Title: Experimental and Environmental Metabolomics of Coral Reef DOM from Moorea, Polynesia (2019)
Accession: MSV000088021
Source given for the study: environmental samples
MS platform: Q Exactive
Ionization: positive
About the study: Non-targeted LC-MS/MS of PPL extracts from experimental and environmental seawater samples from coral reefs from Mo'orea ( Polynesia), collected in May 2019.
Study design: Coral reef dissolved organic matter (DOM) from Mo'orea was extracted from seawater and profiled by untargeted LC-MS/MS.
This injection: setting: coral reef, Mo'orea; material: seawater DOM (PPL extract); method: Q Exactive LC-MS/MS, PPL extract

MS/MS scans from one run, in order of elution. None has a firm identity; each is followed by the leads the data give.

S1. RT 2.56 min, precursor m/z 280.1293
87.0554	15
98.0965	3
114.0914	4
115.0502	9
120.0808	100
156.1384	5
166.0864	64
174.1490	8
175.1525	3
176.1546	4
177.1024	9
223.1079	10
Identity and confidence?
Likely Gly-Gly-Phe, NCC(=O)NCC(=O)NC(Cc1ccccc1)C(=O)O or a close isomer (C13H17N3O4, [M+H]+). (p = 0.74).
Ranked candidates for C13H17N3O4 [M+H]+: Gly-Gly-Phe, NCC(=O)NCC(=O)NC(Cc1ccccc1)C(=O)O: 0.74; none of these: 0.26
Assigned peaks: m/z 87.0554 C3H7N2O+; m/z 115.0502 C4H7N2O2+; m/z 120.0808 C8H10N+; m/z 166.0864 C9H12NO2+; m/z 177.1024 C10H13N2O+; m/z 223.1079 C11H15N2O3+

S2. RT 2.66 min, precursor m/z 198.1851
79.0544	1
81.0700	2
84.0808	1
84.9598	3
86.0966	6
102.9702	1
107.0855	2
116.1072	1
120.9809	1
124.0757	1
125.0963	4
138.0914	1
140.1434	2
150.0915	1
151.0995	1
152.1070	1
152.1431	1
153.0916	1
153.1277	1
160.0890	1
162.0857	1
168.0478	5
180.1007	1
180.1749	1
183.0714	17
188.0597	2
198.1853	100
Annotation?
Best ion formula, uncertain: C12H24NO+. The call may need more than this one scan.

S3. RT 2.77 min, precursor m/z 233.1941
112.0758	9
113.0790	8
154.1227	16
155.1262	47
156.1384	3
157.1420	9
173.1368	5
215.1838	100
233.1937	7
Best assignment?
Composition C12H26NO3+; not identified further. The selected precursor is its M+1 isotope peak.

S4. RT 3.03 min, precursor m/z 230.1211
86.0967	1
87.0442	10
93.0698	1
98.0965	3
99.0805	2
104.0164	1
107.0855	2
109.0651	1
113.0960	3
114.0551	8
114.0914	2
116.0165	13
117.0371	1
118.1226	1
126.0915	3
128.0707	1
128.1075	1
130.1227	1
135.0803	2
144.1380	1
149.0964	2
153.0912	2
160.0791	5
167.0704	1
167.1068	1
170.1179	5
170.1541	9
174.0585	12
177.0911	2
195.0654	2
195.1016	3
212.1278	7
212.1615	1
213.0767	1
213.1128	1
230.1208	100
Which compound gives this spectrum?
Best ion formula, uncertain: C11H20NO2S+. (p = 0.56).
Assigned peaks: m/z 86.0967 C5H12N+; m/z 87.0442 C4H7O2+; m/z 93.0698 C7H9+; m/z 98.0965 C6H12N+; m/z 99.0805 C6H11O+; m/z 104.0164 C3H6NOS+; m/z 107.0855 C8H11+; m/z 109.0651 C7H9O+; m/z 113.0960 C7H13O+; m/z 114.0551 C5H8NO2+; m/z 114.0914 C6H12NO+; m/z 116.0165 C4H6NOS+; m/z 117.0371 C5H9OS+; m/z 118.1226 C6H16NO+; m/z 126.0915 C7H12NO+; m/z 128.0707 C6H10NO2+; m/z 128.1075 C7H14NO+; m/z 130.1227 C7H16NO+; m/z 135.0803 C9H11O+; m/z 144.1380 C8H18NO+; m/z 149.0964 C10H13O+; m/z 153.0912 C9H13O2+; m/z 160.0791 C7H14NOS+; m/z 167.1068 C10H15O2+; m/z 170.1179 C9H16NO2+; m/z 170.1541 C10H20NO+; m/z 174.0585 C7H12NO2S+; m/z 230.1208 C11H20NO2S+ precursor

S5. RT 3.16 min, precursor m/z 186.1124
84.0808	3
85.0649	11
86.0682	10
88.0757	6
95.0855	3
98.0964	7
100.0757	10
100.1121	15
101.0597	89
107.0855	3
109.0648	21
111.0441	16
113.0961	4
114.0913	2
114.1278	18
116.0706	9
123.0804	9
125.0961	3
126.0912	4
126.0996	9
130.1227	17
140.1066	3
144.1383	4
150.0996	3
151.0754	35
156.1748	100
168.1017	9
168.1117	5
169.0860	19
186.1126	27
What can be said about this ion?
Composition C9H16NO3+; not identified further. (p = 0.99).
Assigned peaks: m/z 85.0649 C5H9O+; m/z 88.0757 C4H10NO+; m/z 98.0964 C6H12N+; m/z 100.0757 C5H10NO+; m/z 100.1121 C6H14N+; m/z 101.0597 C5H9O2+; m/z 109.0648 C7H9O+; m/z 111.0441 C6H7O2+; m/z 114.1278 C7H16N+; m/z 116.0706 C5H10NO2+; m/z 123.0804 C8H11O+; m/z 126.0912 C7H12NO+; m/z 130.1227 C7H16NO+; m/z 151.0754 C9H11O2+; m/z 168.1017 C9H14NO2+; m/z 169.0860 C9H13O3+; m/z 186.1126 C9H16NO3+ precursor

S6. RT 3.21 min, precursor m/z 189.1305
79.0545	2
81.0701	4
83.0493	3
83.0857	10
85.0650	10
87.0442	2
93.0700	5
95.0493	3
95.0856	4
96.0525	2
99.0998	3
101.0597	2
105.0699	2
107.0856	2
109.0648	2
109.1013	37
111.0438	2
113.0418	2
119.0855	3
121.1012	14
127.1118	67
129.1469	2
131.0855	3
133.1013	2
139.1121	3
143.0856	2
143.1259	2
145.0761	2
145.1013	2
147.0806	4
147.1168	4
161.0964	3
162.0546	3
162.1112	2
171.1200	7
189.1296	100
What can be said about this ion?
Best ion formula, uncertain: C10H21OS+. (p = 0.72).
Assigned peaks: m/z 81.0701 C6H9+; m/z 83.0493 C5H7O+; m/z 83.0857 C6H11+; m/z 85.0650 C5H9O+; m/z 93.0700 C7H9+; m/z 95.0856 C7H11+; m/z 109.1013 C8H13+; m/z 121.1012 C9H13+; m/z 127.1118 C8H15O+; m/z 171.1200 C10H19S+; m/z 189.1296 C10H21OS+ precursor

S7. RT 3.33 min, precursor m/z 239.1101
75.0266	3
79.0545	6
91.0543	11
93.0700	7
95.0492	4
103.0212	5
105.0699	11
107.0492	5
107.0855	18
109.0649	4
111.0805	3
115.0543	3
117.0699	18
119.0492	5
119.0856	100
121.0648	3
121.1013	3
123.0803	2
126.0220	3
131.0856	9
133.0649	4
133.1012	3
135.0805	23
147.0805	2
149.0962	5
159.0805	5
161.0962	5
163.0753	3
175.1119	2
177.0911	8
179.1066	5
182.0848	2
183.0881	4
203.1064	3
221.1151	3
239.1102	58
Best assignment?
Best ion formula, uncertain: C13H19O2S+. The call may need more than this one scan. (p = 0.75).
Assigned peaks: m/z 79.0545 C6H7+; m/z 91.0543 C7H7+; m/z 93.0700 C7H9+; m/z 103.0212 C4H7OS+; m/z 105.0699 C8H9+; m/z 107.0492 C7H7O+; m/z 107.0855 C8H11+; m/z 109.0649 C7H9O+; m/z 117.0699 C9H9+; m/z 119.0492 C8H7O+; m/z 119.0856 C9H11+; m/z 131.0856 C10H11+; m/z 135.0805 C9H11O+; m/z 149.0962 C10H13O+; m/z 159.0805 C11H11O+; m/z 161.0962 C11H13O+; m/z 177.0911 C11H13O2+; m/z 179.1066 C11H15O2+; m/z 239.1102 C13H19O2S+ precursor

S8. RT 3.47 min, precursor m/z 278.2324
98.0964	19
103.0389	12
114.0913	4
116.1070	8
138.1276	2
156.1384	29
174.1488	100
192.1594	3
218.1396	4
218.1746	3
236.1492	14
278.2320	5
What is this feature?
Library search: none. Tentative formulas, best first: C14H32NO4+ (score 0.55, explains 69%). If C14H32NO4+: fragments: 174.1488 C9H20NO2+, 116.1070 C6H14NO+, 103.0389 C4H7O3+, 98.0964 C6H12N+.
